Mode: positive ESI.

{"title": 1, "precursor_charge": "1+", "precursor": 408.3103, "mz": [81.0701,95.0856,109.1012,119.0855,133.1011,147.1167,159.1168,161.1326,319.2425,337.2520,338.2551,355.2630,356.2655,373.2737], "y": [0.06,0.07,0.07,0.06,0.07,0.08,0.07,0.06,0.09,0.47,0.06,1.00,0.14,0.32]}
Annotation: [M+NH4]+ of C24H38O4; a weak lead is 7alpha-hydroxy-3-oxo-5beta-cholan-24-oate, CC(CCC(=O)O)C1CCC2C3C(O)CC4CC(=O)CCC4(C)C3CCC12C or something close to it. Estimated probability 0.68. Eluted at 348 s.
Structure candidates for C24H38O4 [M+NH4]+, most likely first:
  Apocholic acid, CC(CCC(=O)O)C1CCC2=C3CCC4CC(O)CCC4(C)C3CC(O)C21C, p=0.30
  7alpha-hydroxy-3-oxo-5beta-cholan-24-oate, CC(CCC(=O)O)C1CCC2C3C(O)CC4CC(=O)CCC4(C)C3CCC12C, p=0.12
  other, p=0.58
Annotated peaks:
  373.2737 C24H37O3+ loss of H2O + NH3
  355.2630 C24H35O2+ loss of 2 H2O + NH3
  337.2520 C24H33O+ loss of H9NO3
  319.2425 C24H31+ loss of H11NO4
  161.1326 C12H17+
  159.1168 C12H15+
  147.1167 C11H15+
  133.1011 C10H13+
  119.0855 C9H11+
  109.1012 C8H13+
  95.0856 C7H11+
  81.0701 C6H9+

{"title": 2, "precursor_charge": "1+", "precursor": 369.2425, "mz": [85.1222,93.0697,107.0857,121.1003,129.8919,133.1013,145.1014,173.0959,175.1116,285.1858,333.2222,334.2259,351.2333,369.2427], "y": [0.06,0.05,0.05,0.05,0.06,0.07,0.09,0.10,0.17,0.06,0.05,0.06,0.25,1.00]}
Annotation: Composition C24H33O3+; not identified further. Estimated probability 0.96. Eluted at 289 s.
Structure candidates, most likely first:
  12alpha-hydroxy-3-oxochola-4,6-dien-24-oate, CC(CCC(=O)O)C1CCC2C3C=CC4=CC(=O)CCC4(C)C3CC(O)C12C as [M+H-H2O]+, p=0.13
  CCC12CCC(=O)C=C1CCC1C2=CCC2(C)C1CCCC21CCC(=O)O1 as [M+H]+, p=0.06
  CC(=O)C1=C2C=CC3C4(C)CCC(=O)C(C)(C)C4CCC3(C)C2(C)CC1=O as [M+H]+, p=0.06
  CC(C=CC(=O)O)C1CCC2C3C=CC4=CC(=O)CCC4(C)C3CCC12C as [M+H]+, p=0.04
  C=C1CCC=C(C)CCC2C1C1OC(C)=C3C(=O)OC(C)(C)C4CCC21C34 as [M+H]+, p=0.03
  other, p=0.68
Annotated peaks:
  369.2427 C24H33O3+ (precursor)
  333.2222 C24H29O+ loss of 2 H2O
  285.1858 C19H25O2+ loss of C5H8O
  175.1116 C12H15O+ loss of C12H18O2
  173.0959 C12H13O+ loss of C12H20O2
  145.1014 C11H13+
  133.1013 C10H13+
  121.1003 C9H13+
  107.0857 C8H11+
  93.0697 C7H9+

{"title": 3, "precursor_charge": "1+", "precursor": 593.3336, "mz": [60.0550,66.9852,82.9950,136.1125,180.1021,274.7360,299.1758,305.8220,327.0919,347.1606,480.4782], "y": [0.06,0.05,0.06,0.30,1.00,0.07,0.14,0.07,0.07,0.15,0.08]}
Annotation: Tentatively Urobilinogen, CCC1=C(C)C(Cc2[nH]c(Cc3[nH]c(CC4NC(=O)C(C)=C4CC)c(C)c3CCC(=O)O)c(CCC(=O)O)c2C)NC1=O (C33H44N4O6, [M+H]+). Likely class: Tetrapyrroles and derivatives. Estimated probability 0.57. Eluted at 301 s.
Structure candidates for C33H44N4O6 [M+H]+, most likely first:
  Urobilinogen, CCC1=C(C)C(Cc2[nH]c(Cc3[nH]c(CC4NC(=O)C(C)=C4CC)c(C)c3CCC(=O)O)c(CCC(=O)O)c2C)NC1=O, p=0.57
  CCC1=C(C)C(Cc2[nH]c(Cc3[nH]c(CC4NC(=O)C(CC)=C4C)c(C)c3CCC(=O)O)c(CCC(=O)O)c2C)NC1=O, p=0.08
  other, p=0.35
Annotated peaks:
  347.1606 C18H23N2O5+
  299.1758 C18H23N2O2+
  180.1021 C10H14NO2+
  136.1125 C9H14N+

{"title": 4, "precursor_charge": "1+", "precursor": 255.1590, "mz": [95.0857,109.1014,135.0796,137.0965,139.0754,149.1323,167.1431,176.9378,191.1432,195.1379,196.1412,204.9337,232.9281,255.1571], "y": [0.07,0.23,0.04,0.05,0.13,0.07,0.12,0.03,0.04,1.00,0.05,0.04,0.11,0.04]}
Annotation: C14H23O4+; most likely C14H22O4 as [M+H]+. No structure assigned. Estimated probability 0.88. Eluted at 286 s.
Annotated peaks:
  255.1571 C14H23O4+ (precursor)
  195.1379 C12H19O2+ loss of C2H4O2
  191.1432 C13H19O+ loss of CH2O2 + H2O
  167.1431 C11H19O+ loss of C3H4O3
  149.1323 C11H17+ loss of C3H6O4
  139.0754 C8H11O2+ loss of C6H12O2
  137.0965 C9H13O+ loss of C5H10O3
  109.1014 C8H13+ loss of C6H10O4
  95.0857 C7H11+ loss of C7H12O4

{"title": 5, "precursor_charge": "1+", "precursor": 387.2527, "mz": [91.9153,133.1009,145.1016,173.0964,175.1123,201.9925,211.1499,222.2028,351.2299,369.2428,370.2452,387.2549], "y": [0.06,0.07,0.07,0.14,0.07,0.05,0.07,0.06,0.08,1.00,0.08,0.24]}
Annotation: C24H35O4+; most likely C24H34O4 as [M+H]+. No structure assigned. Likely class: Steroids and steroid derivatives. Estimated probability 0.83. Eluted at 287 s.
Structure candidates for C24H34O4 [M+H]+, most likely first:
  CC(C=CC(=O)O)C1CCC2C3C(=O)C=C4CC(O)CCC4(C)C3CCC12C (in silico), p=0.14
  12alpha-hydroxy-3-oxochola-4,6-dien-24-oate, CC(CCC(=O)O)C1CCC2C3C=CC4=CC(=O)CCC4(C)C3CC(O)C12C, p=0.10
  other, p=0.76
Annotated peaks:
  387.2549 C24H35O4+ (precursor)
  369.2428 C24H33O3+ loss of H2O
  175.1123 C12H15O+
  173.0964 C12H13O+
  145.1016 C11H13+
  133.1009 C10H13+

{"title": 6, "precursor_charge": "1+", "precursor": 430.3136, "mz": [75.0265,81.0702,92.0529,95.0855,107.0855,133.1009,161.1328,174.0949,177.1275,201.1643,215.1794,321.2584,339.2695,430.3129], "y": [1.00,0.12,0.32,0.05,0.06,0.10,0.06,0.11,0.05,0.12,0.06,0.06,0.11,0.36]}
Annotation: C27H44NOS+; most likely C27H47NO3S as [M+H-2H2O]+. No structure assigned. Estimated probability 0.81. Eluted at 318 s.
Structure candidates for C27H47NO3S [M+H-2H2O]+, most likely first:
  CSCCNC(=O)CCC(C)C1CCC2C3C(O)CC4CC(O)CCC4(C)C3CCC12C, p=0.24
  CSCCNC(=O)CCC(C)C1CCC2C3CC(O)C4CC(O)CCC4(C)C3CCC12C (in silico), p=0.11
  CSCCNC(=O)CCC(C)C1CCC2C3CCC4CC(O)CCC4(C)C3CC(O)C12C, p=0.04
  other, p=0.61
Annotated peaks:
  430.3129 C27H44NOS+ (precursor)
  339.2695 C24H35O+ loss of C3H9NS
  321.2584 C24H33+ loss of C3H11NOS
  215.1794 C16H23+
  201.1643 C15H21+
  177.1275 C12H17O+
  174.0949 C8H16NOS+
  161.1328 C12H17+
  133.1009 C10H13+
  107.0855 C8H11+
  95.0855 C7H11+
  92.0529 C3H10NS+
  81.0702 C6H9+
  75.0265 C3H7S+

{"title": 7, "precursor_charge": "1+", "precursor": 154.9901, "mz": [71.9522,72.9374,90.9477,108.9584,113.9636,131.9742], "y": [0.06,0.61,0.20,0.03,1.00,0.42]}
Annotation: Reads as inorganic or metal-containing ion. Estimated probability 0.80. Eluted at 335 s.

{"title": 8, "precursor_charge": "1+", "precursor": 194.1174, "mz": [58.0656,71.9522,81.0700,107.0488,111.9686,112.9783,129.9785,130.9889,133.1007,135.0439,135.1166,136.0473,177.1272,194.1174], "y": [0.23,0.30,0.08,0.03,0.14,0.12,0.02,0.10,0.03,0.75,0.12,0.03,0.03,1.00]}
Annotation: C11H16NO2+; most likely C11H16NO2 as [M]+. No structure assigned. Estimated probability 0.80. Eluted at 319 s.
Structure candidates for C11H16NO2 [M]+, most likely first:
  (4-carboxyphenyl)methyl-trimethylazanium, C[N+](C)(C)Cc1ccc(C(=O)O)cc1, p=0.48
  (3-carboxyphenyl)methyl-trimethylazanium, C[N+](C)(C)Cc1cccc(C(=O)O)c1, p=0.03
  other, p=0.49
Annotated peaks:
  194.1174 C11H16NO2+ (precursor)
  135.1166 C10H15+ loss of CHNO2
  135.0439 C8H7O2+ loss of C3H9N
  107.0488 C7H7O+ loss of C4H9NO
  81.0700 C6H9+ loss of C5H7NO2
  58.0656 C3H8N+ loss of C8H8O2

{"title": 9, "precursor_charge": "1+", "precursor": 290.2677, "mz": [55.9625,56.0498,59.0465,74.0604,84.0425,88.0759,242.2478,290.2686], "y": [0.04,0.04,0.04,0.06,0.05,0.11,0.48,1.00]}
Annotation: [M+H]+ of C16H35NO3; a weak lead is N,N-bis(2-hydroxyethyl)dodecan-1-amine oxide, CCCCCCCCCCCC[N+]([O-])(CCO)CCO or something close to it. Likely class: Organonitrogen compounds. Estimated probability 0.60. Eluted at 312 s.
Structure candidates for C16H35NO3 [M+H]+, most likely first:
  N,N-bis(2-hydroxyethyl)dodecan-1-amine oxide, CCCCCCCCCCCC[N+]([O-])(CCO)CCO, p=0.60
  other, p=0.40
Annotated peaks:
  290.2686 C16H36NO3+ (precursor)
  242.2478 C15H32NO+ loss of CH4O2
  88.0759 C4H10NO+
  74.0604 C3H8NO+
  56.0498 C3H6N+

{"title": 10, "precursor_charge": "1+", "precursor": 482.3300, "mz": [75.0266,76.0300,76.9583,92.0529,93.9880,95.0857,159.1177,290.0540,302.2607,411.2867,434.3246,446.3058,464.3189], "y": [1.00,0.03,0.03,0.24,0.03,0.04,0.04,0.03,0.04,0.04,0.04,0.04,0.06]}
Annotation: [M+H]+ of C27H47NO4S; a weak lead is CSCCNC(=O)CCC(C)C1CCC2C3C(O)C(O)C4CC(O)CCC4(C)C3CCC12C or something close to it. Estimated probability 0.51. Eluted at 294 s.
Structure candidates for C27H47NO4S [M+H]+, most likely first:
  CSCCNC(=O)CCC(C)C1CCC2C3C(O)C(O)C4CC(O)CCC4(C)C3CCC12C, p=0.41
  CSCCNC(=O)CCC(C)C1CCC2C3C(O)CC4CC(O)CCC4(C)C3CC(O)C12C, p=0.23
  other, p=0.36
Annotated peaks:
  464.3189 C27H46NO3S+ loss of H2O
  159.1177 C12H15+
  92.0529 C3H10NS+
  75.0266 C3H7S+

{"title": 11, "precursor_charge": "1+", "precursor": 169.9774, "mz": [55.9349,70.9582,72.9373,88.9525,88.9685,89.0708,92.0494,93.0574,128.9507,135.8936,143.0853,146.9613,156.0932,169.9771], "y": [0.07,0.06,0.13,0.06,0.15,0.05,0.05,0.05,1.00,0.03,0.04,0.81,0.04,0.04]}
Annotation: Reads as inorganic or metal-containing ion. Estimated probability 0.80. Eluted at 302 s.

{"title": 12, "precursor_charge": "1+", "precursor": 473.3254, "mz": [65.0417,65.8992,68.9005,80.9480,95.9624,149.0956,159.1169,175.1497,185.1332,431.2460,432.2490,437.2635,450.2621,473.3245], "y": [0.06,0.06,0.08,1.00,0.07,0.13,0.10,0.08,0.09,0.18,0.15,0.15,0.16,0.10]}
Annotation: Best ion formula, uncertain: C29H45O5+. This scan alone may not settle the call. Some main peaks are unassigned, so the spectrum may be mixed. Eluted at 323 s.

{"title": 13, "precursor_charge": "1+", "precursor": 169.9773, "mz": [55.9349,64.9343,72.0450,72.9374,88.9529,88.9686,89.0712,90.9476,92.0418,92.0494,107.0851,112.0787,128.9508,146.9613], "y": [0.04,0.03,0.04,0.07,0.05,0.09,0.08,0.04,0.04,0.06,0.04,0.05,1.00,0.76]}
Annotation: Reads as inorganic or metal-containing ion. Estimated probability 0.80. Eluted at 267 s.

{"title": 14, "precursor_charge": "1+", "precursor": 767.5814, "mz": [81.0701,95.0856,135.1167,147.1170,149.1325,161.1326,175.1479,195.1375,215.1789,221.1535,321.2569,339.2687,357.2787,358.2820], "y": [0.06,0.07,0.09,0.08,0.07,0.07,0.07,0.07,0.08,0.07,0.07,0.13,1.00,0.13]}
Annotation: [M+H]+ of C48H78O7; a weak lead is CC(CCC(=O)OC1CCC2(C)C(CCC3C2CC(O)C2(C)C(C(C)CCC(=O)O)CCC32)C1)C1CCC2C3CCC4CC(O)CCC4(C)C3CC(O)C12C or something close to it. Likely class: Steroids and steroid derivatives. Estimated probability 0.51. Eluted at 346 s.
Annotated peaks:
  357.2787 C24H37O2+
  339.2687 C24H35O+
  321.2569 C24H33+
  221.1535 C14H21O2+
  215.1789 C16H23+
  195.1375 C12H19O2+
  175.1479 C13H19+
  161.1326 C12H17+
  149.1325 C11H17+
  147.1170 C11H15+
  135.1167 C10H15+
  95.0856 C7H11+
  81.0701 C6H9+

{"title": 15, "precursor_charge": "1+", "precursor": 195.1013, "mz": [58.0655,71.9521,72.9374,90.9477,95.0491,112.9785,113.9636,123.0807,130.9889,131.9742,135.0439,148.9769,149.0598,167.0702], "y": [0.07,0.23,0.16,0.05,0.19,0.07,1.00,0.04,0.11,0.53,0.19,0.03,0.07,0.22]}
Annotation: C11H15O3+; most likely C11H14O3 as [M+H]+. No structure assigned. Some main peaks are unassigned, so the spectrum may be mixed. Eluted at 332 s.

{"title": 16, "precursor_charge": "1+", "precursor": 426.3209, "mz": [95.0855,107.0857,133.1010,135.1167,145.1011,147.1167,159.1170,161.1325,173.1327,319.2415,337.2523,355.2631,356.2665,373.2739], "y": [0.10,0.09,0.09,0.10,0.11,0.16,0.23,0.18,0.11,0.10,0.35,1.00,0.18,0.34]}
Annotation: Likely Muricholic acid, CC(CCC(=O)O)C1CCC2C3C(O)C(O)C4CC(O)CCC4(C)C3CCC12C (C24H40O5, [M+NH4]+). Estimated probability 0.73. Eluted at 272 s.
Structure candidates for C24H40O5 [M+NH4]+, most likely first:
  Muricholic acid, CC(CCC(=O)O)C1CCC2C3C(O)C(O)C4CC(O)CCC4(C)C3CCC12C, p=0.73
  CC(CCC(=O)O)C1CCC2C3C(O)CC4CC(O)CCC4(C)C3C(O)CC12C, p=0.05
  other, p=0.22
Annotated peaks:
  373.2739 C24H37O3+ loss of 2 H2O + NH3
  355.2631 C24H35O2+ loss of H9NO3
  337.2523 C24H33O+ loss of H11NO4
  173.1327 C13H17+
  161.1325 C12H17+
  159.1170 C12H15+
  147.1167 C11H15+
  145.1011 C11H13+
  135.1167 C10H15+
  133.1010 C10H13+
  107.0857 C8H11+
  95.0855 C7H11+

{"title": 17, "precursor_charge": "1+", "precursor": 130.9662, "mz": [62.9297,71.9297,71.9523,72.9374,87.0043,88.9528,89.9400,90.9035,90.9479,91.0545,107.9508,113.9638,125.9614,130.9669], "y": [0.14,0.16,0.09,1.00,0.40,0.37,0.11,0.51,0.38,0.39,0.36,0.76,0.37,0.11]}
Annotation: Reads as inorganic or metal-containing ion. Estimated probability 0.80. Eluted at 332 s.

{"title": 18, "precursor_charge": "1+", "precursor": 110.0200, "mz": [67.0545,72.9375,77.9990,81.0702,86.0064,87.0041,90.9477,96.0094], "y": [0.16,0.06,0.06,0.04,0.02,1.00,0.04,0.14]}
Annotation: Probably not a sample metabolite as such: magnesium adduct ion, MgC2H4N3O+. This scan alone may not settle the call. Estimated probability 0.90. Eluted at 320 s.

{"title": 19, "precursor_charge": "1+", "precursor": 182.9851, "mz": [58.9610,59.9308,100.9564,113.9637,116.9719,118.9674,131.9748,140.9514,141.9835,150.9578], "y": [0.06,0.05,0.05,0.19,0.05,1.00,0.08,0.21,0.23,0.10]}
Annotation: Reads as inorganic or metal-containing ion. Estimated probability 0.80. Eluted at 342 s.

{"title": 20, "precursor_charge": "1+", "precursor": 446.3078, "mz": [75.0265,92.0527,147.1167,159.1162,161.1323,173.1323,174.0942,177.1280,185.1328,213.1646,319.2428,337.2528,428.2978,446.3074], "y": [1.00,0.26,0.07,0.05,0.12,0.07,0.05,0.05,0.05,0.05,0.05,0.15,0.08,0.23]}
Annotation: Best ion formula, uncertain: C27H44NO2S+. Estimated probability 0.72. Eluted at 282 s.
Structure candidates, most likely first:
  CSCCNC(=O)CCC(C)C1CCC2C3C(O)C(O)C4CC(O)CCC4(C)C3CCC12C as [M+H-2H2O]+, p=0.17
  CSCCNC(=O)CCC(C)C1CCC2C3C(O)CC4CC(=O)CCC4(C)C3CCC12C as [M+H-H2O]+ (in silico), p=0.06
  other, p=0.77
Annotated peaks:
  446.3074 C27H44NO2S+ (precursor)
  428.2978 C27H42NOS+ loss of H2O
  337.2528 C24H33O+ loss of C3H11NOS
  319.2428 C24H31+ loss of C3H13NO2S
  213.1646 C16H21+
  185.1328 C14H17+
  177.1280 C12H17O+
  174.0942 C8H16NOS+
  173.1323 C13H17+
  161.1323 C12H17+
  159.1162 C12H15+
  147.1167 C11H15+
  92.0527 C3H10NS+
  75.0265 C3H7S+

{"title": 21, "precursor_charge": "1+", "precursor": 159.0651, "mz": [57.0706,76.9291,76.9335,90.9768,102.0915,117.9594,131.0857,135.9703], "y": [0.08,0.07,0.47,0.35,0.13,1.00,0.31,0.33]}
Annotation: Reads as inorganic or metal-containing ion. Estimated probability 0.80. Eluted at 329 s.

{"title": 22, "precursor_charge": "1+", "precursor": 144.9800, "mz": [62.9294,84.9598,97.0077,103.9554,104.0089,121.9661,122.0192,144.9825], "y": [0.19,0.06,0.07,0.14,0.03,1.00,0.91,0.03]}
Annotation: Reads as inorganic or metal-containing ion. Estimated probability 0.80. Eluted at 330 s.

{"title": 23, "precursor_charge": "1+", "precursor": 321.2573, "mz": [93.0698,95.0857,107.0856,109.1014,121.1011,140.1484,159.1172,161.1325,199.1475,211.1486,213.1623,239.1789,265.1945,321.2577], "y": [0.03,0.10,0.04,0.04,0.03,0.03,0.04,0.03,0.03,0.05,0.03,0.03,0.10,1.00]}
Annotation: Best ion formula, uncertain: C24H33+. This scan alone may not settle the call. Estimated probability 0.74. Eluted at 314 s.
Annotated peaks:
  321.2577 C24H33+ (precursor)
  265.1945 C20H25+ loss of C4H8
  239.1789 C18H23+ loss of C6H10
  211.1486 C16H19+ loss of C8H14
  199.1475 C15H19+ loss of C9H14
  161.1325 C12H17+ loss of C12H16
  159.1172 C12H15+ loss of C12H18
  121.1011 C9H13+
  109.1014 C8H13+
  107.0856 C8H11+
  95.0857 C7H11+
  93.0698 C7H9+

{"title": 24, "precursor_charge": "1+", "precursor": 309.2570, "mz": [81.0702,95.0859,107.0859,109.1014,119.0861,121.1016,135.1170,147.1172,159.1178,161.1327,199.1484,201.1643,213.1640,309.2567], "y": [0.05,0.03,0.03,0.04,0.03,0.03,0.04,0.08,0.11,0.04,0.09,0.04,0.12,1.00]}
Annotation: Best ion formula, uncertain: C23H33+. This ion alone may not settle the call. Estimated probability 0.81. Eluted at 272 s.
Annotated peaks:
  309.2567 C23H33+ (precursor)
  213.1640 C16H21+ loss of C7H12
  201.1643 C15H21+ loss of C8H12
  199.1484 C15H19+ loss of C8H14
  161.1327 C12H17+ loss of C11H16
  159.1178 C12H15+ loss of C11H18
  147.1172 C11H15+ loss of C12H18
  135.1170 C10H15+ loss of C13H18
  121.1016 C9H13+ loss of C14H20
  119.0861 C9H11+ loss of C14H22
  109.1014 C8H13+
  107.0859 C8H11+
  95.0859 C7H11+
  81.0702 C6H9+

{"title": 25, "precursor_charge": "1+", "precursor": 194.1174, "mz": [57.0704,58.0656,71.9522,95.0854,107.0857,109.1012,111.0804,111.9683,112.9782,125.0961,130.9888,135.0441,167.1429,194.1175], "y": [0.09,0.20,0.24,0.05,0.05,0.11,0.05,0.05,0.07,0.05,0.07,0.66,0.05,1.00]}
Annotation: C11H16NO2+; most likely C11H16NO2 as [M]+. No structure assigned. Estimated probability 0.80. Eluted at 287 s.
Structure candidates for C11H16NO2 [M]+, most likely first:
  (4-carboxyphenyl)methyl-trimethylazanium, C[N+](C)(C)Cc1ccc(C(=O)O)cc1, p=0.46
  other, p=0.54
Annotated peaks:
  194.1175 C11H16NO2+ (precursor)
  135.0441 C8H7O2+ loss of C3H9N
  125.0961 C8H13O+ loss of C3H3NO
  111.0804 C7H11O+ loss of C4H5NO
  109.1012 C8H13+ loss of C3H3NO2
  107.0857 C8H11+ loss of C3H5NO2
  95.0854 C7H11+ loss of C4H5NO2
  58.0656 C3H8N+ loss of C8H8O2
  57.0704 C4H9+ loss of C7H7NO2

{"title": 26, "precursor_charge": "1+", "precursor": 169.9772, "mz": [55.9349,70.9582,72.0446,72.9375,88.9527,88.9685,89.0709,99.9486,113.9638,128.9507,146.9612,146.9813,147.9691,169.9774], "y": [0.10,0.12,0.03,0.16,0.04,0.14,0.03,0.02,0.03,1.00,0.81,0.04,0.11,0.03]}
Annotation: Reads as inorganic or metal-containing ion. Estimated probability 0.80. Eluted at 327 s.

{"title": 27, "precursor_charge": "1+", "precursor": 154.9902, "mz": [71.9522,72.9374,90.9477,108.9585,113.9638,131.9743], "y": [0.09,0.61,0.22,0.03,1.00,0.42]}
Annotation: Reads as inorganic or metal-containing ion. Estimated probability 0.80. Eluted at 291 s.

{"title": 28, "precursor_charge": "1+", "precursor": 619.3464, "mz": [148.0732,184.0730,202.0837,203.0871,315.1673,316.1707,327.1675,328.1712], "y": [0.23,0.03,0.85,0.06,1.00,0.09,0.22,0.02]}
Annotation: Likely Stercobilinogen, CCC1C(=O)NC(Cc2[nH]c(Cc3[nH]c(CC4NC(=O)C(C)C4CC)c(C)c3CCC(=O)O)c(CCC(=O)O)c2C)C1C (C33H48N4O6, [M+Na]+). Estimated probability 0.77. Eluted at 309 s.
Structure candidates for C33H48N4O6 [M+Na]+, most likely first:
  Stercobilinogen, CCC1C(=O)NC(Cc2[nH]c(Cc3[nH]c(CC4NC(=O)C(C)C4CC)c(C)c3CCC(=O)O)c(CCC(=O)O)c2C)C1C, p=0.77
  other, p=0.23
Annotated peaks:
  202.0837 C10H13NNaO2+
  148.0732 C7H11NNaO+

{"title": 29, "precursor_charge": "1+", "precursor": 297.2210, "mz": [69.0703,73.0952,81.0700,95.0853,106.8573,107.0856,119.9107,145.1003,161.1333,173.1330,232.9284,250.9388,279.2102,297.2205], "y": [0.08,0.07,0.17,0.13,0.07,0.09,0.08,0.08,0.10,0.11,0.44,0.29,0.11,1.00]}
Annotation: Best ion formula, uncertain: C21H29O+. Eluted at 261 s.

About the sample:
Organism: Rattus
Instrument: Q Exactive
Preparation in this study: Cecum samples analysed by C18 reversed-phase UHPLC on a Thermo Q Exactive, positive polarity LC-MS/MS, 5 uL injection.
Material: cecum
Method: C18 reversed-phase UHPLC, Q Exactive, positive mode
Study: SEED - Rat Cecum
Tags: SEED, CMI, rat, cecum
